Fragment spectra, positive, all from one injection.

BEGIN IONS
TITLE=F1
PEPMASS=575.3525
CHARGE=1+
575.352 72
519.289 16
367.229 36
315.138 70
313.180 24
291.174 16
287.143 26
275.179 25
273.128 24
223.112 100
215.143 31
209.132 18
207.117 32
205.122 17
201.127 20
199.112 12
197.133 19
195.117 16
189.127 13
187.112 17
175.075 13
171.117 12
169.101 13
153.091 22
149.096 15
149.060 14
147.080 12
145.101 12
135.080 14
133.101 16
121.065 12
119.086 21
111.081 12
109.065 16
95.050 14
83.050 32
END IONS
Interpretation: Precursor loses C4H8 to 519.289. By mass alone: 171.117 C13H15+, 169.101 C13H13+, 153.091 C9H13O2+, 121.065 C8H9O+, 119.086 C9H11+, 111.081 C7H11O+, 109.065 C7H9O+, 95.050 C6H7O+. It comes off at 11.5 min.

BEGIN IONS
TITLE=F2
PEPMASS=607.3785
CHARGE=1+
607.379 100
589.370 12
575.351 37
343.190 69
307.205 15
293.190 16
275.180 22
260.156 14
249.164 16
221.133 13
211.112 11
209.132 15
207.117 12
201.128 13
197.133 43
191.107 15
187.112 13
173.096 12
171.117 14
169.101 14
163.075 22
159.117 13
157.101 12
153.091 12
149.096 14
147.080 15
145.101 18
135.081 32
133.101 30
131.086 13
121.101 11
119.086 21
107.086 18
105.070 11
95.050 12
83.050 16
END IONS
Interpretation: Precursor loses H2O to 589.370, CH4O to 575.351. Ranked ion formulas (unconfirmed): C41H51O4+ (score 0.83, explains 96%). If right, neutral C41H50O4, [M+H]+. Assuming C41H51O4+: main product ions: 589.370 C41H49O3+, 575.351 C40H47O3+, 343.190 C21H27O4+, 307.205 C22H27O+, 293.190 C21H25O+, 275.180 C21H23+, 249.164 C19H21+, 221.133 C17H17+, 211.112 C15H15O+, 209.132 C16H17+, 207.117 C16H15+, 201.128 C14H17O+, 197.133 C15H17+, 191.107 C12H15O2+, 187.112 C13H15O+, 173.096 C12H13O+, 171.117 C13H15+, 169.101 C13H13+, 163.075 C10H11O2+, 159.117 C12H15+, 157.101 C12H13+, 153.091 C9H13O2+, 147.080 C10H11O+, 131.086 C10H11+, 119.086 C9H11+, 107.086 C8H11+, 105.070 C8H9+, 95.050 C6H7O+, 83.050 C5H7O+. It comes off at 11.6 min.

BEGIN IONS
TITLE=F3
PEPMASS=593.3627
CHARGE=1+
593.363 18 C40H49O4+ precursor
315.138 36 C22H19O2+
287.143 16 C21H19O+
279.174 16 C20H23O+
253.158 26 C18H21O+
237.127 50 C17H17O+
225.127 15 C16H17O+
223.145 16
223.112 100 C16H15O+
222.104 39 C16H14O+•
221.133 21 C17H17+
211.112 95 C15H15O+
209.132 63 C16H17+
207.117 34 C16H15+
197.133 72 C15H17+
195.117 34 C15H15+
187.112 17 C13H15O+
183.117 26 C14H15+
181.101 20 C14H13+
171.117 25 C13H15+
169.101 26 C13H13+
161.096 17 C11H13O+
157.101 19 C12H13+
153.091 30 C9H13O2+
149.096 25
135.081 18
133.101 25
123.081 26
121.101 16
121.065 17 C8H9O+
119.086 27 C9H11+
111.081 17 C7H11O+
107.086 20 C8H11+
95.050 16 C6H7O+
93.070 16 C7H9+
83.050 31 C5H7O+
END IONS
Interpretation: Best ion formula, uncertain: C40H49O4+. It comes off at 11.6 min.

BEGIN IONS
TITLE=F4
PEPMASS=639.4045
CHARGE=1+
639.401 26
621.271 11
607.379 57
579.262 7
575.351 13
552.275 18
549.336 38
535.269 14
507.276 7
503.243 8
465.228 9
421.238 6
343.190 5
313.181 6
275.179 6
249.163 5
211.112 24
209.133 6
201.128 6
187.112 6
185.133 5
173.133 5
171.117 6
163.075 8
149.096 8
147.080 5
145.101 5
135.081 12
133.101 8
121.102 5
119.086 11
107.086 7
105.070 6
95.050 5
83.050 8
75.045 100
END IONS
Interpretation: Precursor loses CH4O to 607.379. By mass alone: 173.133 C13H17+, 171.117 C13H15+, 119.086 C9H11+, 107.086 C8H11+, 105.070 C8H9+, 95.050 C6H7O+. It comes off at 11.6 min.

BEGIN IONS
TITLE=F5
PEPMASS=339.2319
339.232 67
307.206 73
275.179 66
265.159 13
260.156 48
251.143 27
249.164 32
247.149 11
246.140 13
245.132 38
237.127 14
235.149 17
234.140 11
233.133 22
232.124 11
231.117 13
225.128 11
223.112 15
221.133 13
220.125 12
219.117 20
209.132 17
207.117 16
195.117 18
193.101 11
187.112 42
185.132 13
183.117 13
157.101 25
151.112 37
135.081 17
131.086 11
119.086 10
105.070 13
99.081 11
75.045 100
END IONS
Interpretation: Precursor loses CH4O to 307.206. By mass alone: 157.101 C12H13+, 151.112 C10H15O+, 131.086 C10H11+, 119.086 C9H11+, 105.070 C8H9+, 99.081 C6H11O+. It comes off at 11.6 min.

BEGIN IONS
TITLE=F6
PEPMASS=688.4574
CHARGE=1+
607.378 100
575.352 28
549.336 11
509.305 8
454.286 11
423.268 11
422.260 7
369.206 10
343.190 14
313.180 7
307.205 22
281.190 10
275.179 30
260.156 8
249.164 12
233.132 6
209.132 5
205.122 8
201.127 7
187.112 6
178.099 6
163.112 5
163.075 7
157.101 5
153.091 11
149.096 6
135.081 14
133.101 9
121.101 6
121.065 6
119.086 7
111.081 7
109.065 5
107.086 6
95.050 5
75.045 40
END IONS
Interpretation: By mass alone: 157.101 C12H13+, 121.065 C8H9O+, 119.086 C9H11+, 111.081 C7H11O+, 109.065 C7H9O+, 107.086 C8H11+, 95.050 C6H7O+. It comes off at 11.6 min.

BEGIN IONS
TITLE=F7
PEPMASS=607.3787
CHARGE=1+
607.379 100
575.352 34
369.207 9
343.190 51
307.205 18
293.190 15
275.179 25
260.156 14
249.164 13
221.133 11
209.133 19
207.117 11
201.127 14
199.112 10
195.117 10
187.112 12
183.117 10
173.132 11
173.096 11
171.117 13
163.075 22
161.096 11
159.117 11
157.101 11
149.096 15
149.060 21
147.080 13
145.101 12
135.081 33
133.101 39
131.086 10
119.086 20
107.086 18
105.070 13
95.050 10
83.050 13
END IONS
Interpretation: Precursor loses CH4O to 575.352. Ranked ion formulas (unconfirmed): C41H51O4+ (score 0.62, explains 96%). If right, neutral C41H50O4, [M+H]+. Assuming C41H51O4+: peaks explained: 575.352 C40H47O3+, 369.207 C23H29O4+, 343.190 C21H27O4+, 307.205 C22H27O+, 293.190 C21H25O+, 275.179 C21H23+, 249.164 C19H21+, 221.133 C17H17+, 209.133 C16H17+, 207.117 C16H15+, 201.127 C14H17O+, 199.112 C14H15O+, 195.117 C15H15+, 187.112 C13H15O+, 183.117 C14H15+, 173.132 C13H17+, 173.096 C12H13O+, 171.117 C13H15+, 163.075 C10H11O2+, 161.096 C11H13O+, 159.117 C12H15+, 157.101 C12H13+, 149.060 C9H9O2+, 147.080 C10H11O+, 131.086 C10H11+, 119.086 C9H11+, 107.086 C8H11+, 105.070 C8H9+, 95.050 C6H7O+, 83.050 C5H7O+. It comes off at 11.7 min.

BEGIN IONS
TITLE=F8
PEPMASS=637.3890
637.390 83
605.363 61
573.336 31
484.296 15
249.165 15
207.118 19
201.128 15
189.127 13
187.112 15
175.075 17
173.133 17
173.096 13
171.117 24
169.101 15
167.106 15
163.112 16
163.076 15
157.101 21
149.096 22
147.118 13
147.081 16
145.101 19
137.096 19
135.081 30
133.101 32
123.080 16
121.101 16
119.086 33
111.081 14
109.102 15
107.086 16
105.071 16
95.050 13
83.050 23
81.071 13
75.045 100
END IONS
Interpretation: Precursor loses CH4O to 605.363. By mass alone: 173.133 C13H17+, 171.117 C13H15+, 169.101 C13H13+, 163.112 C11H15O+, 157.101 C12H13+, 137.096 C9H13O+, 119.086 C9H11+, 111.081 C7H11O+, 109.102 C8H13+, 95.050 C6H7O+. It comes off at 11.7 min.

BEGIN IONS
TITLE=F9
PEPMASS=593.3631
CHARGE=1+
593.361 30 C40H49O4+ precursor
575.350 10
279.174 15 C20H23O+
253.159 12 C18H21O+
237.128 21 C17H17O+
225.127 9 C16H17O+
223.112 34 C16H15O+
222.104 14 C16H14O+•
221.133 11 C17H17+
211.112 100 C15H15O+
209.133 34 C16H17+
207.117 16 C16H15+
197.133 49 C15H17+
195.117 22 C15H15+
183.117 15 C14H15+
181.101 11 C14H13+
173.133 11 C13H17+
171.117 18 C13H15+
169.101 20 C13H13+
161.096 10 C11H13O+
159.117 12 C12H15+
157.101 17 C12H13+
153.091 9 C9H13O2+
149.096 14
147.081 12 C10H11O+
145.101 13
135.080 15
133.101 21
123.081 17
121.101 12
119.086 19 C9H11+
109.102 9 C8H13+
107.086 12 C8H11+
105.070 11 C8H9+
95.050 15 C6H7O+
83.050 21 C5H7O+
END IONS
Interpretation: Best ion formula, uncertain: C40H49O4+. It comes off at 11.7 min.

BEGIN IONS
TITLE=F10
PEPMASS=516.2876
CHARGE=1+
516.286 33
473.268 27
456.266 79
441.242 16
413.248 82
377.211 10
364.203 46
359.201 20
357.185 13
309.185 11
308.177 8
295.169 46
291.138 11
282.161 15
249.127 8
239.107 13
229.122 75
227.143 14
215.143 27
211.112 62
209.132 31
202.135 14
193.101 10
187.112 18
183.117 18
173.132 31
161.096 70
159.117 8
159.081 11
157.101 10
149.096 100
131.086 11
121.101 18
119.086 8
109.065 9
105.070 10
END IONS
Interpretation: Precursor loses C2H4O2 to 456.266. By mass alone: 173.132 C13H17+, 159.117 C12H15+, 157.101 C12H13+, 131.086 C10H11+, 119.086 C9H11+, 109.065 C7H9O+, 105.070 C8H9+. Ranked ion formulas (unconfirmed): C29H43NO5P+ (score 0.22, explains 100%). It comes off at 11.7 min.

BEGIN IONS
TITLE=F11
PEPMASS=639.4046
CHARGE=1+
639.405 39 C42H55O5+ precursor
607.379 56 C41H51O4+ (loss of CH4O)
575.353 21 C40H47O3+ (loss of C2H8O2)
549.337 35 C38H45O3+ (loss of C4H10O2)
495.290 6 C34H39O3+
343.190 9 C21H27O4+
313.185 5
307.204 5
275.181 7 C21H23+
249.163 5 C19H21+
221.133 5 C17H17+
211.112 14 C15H15O+
209.133 6 C16H17+
207.117 6 C16H15+
201.127 7 C14H17O+
187.112 7 C13H15O+
173.132 6 C13H17+
171.117 7 C13H15+
163.076 11 C10H11O2+
159.117 5 C12H15+
157.101 6 C12H13+
151.112 6 C10H15O+
149.096 12
149.060 11 C9H9O2+
145.101 5
135.081 15
133.101 10
131.086 5 C10H11+
121.101 6
119.086 11 C9H11+
109.102 6 C8H13+
107.086 9 C8H11+
105.070 6 C8H9+
95.050 5 C6H7O+
83.050 9 C5H7O+
75.045 100 C3H7O2+
END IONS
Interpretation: Best ion formula, uncertain: C42H55O5+. Another ion of the same compound would help confirm this. It comes off at 11.7 min.

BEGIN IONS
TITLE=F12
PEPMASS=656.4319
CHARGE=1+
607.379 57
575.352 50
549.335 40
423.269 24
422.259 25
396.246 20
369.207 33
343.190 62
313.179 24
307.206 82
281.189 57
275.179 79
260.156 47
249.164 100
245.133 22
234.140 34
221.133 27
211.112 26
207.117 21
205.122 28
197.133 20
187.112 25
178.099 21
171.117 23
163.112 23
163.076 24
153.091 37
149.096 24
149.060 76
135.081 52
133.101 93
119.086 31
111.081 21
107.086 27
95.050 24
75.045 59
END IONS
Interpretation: By mass alone: 171.117 C13H15+, 163.112 C11H15O+, 153.091 C9H13O2+, 119.086 C9H11+, 111.081 C7H11O+, 107.086 C8H11+, 95.050 C6H7O+. Ranked ion formulas (unconfirmed): C42H58NO5+ (score 0.30, explains 90%). It comes off at 11.7 min.

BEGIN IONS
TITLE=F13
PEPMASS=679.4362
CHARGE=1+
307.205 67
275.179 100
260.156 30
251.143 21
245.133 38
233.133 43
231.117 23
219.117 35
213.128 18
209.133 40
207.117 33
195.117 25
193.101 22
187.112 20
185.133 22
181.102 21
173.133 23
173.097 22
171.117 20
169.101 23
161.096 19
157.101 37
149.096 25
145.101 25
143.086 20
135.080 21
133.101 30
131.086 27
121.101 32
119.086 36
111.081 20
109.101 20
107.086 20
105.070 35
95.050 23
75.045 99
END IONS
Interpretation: By mass alone: 173.133 C13H17+, 171.117 C13H15+, 169.101 C13H13+, 157.101 C12H13+, 143.086 C11H11+, 131.086 C10H11+, 119.086 C9H11+, 111.081 C7H11O+, 109.101 C8H13+, 107.086 C8H11+, 105.070 C8H9+, 95.050 C6H7O+. It comes off at 11.7 min.

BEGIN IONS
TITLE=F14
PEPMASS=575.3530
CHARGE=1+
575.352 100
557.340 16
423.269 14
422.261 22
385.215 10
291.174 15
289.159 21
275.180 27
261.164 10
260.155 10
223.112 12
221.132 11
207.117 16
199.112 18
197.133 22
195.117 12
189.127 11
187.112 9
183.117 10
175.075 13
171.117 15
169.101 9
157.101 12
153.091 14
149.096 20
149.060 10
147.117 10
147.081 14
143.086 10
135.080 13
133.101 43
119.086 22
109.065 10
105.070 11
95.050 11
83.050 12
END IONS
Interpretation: Ranked ion formulas (unconfirmed): C28H51N2O10+ (score 0.58, explains 91%); C32H51N2O5S+ (score 0.15, explains 100%). If right, neutral C28H50N2O10, [M+H]+. Assuming C28H51N2O10+: fragments: 291.174 C21H23O+, 289.159 C21H21O+, 275.180 C21H23+, 261.164 C20H21+, 223.112 C16H15O+, 221.132 C17H17+, 207.117 C16H15+, 199.112 C14H15O+, 197.133 C15H17+, 195.117 C15H15+, 189.127 C13H17O+, 187.112 C13H15O+, 183.117 C14H15+, 175.075 C11H11O2+, 171.117 C13H15+, 169.101 C13H13+, 157.101 C12H13+, 153.091 C9H13O2+, 149.060 C9H9O2+, 147.117 C11H15+, 147.081 C10H11O+, 143.086 C11H11+, 119.086 C9H11+, 109.065 C7H9O+, 105.070 C8H9+, 95.050 C6H7O+, 83.050 C5H7O+. It comes off at 11.7 min.

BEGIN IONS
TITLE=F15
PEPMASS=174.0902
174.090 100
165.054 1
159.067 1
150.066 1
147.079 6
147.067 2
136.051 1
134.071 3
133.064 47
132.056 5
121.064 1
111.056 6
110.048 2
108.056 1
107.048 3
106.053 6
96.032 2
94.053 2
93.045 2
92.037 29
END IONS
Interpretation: Precursor loses HCN to 147.079. By mass alone: 134.071 C7H8N3+, 132.056 C7H6N3+. It comes off at 11.7 min.

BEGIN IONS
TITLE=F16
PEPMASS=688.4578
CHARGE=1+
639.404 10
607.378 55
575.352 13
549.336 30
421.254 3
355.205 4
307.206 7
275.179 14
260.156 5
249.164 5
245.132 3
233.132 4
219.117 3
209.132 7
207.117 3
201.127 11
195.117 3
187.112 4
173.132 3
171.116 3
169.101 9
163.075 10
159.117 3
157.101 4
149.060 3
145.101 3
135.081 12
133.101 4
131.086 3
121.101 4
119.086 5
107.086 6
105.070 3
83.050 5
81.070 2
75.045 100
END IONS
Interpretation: By mass alone: 169.101 C13H13+, 107.086 C8H11+. It comes off at 11.7 min.

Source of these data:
Species named by the depositors: Bacillariophyta
Acquired on: Q Exactive
Preparation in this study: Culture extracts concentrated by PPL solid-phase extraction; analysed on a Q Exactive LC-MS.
Sample: extract: PPL solid-phase extraction
Project: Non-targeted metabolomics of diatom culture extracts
